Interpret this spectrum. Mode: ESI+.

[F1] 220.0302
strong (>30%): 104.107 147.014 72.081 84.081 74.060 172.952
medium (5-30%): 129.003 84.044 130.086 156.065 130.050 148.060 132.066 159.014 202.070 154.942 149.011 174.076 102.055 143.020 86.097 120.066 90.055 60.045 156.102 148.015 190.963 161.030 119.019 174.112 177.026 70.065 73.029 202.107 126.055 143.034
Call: No confident match or formula. RT 0.3 min.

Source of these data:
Source: Mus musculus
Acquired on: Q Exactive
Preparation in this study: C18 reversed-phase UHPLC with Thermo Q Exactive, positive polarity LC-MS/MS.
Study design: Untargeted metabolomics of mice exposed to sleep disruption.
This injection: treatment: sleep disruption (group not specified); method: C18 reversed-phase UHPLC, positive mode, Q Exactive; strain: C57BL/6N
Data set: ONR MouseStudy
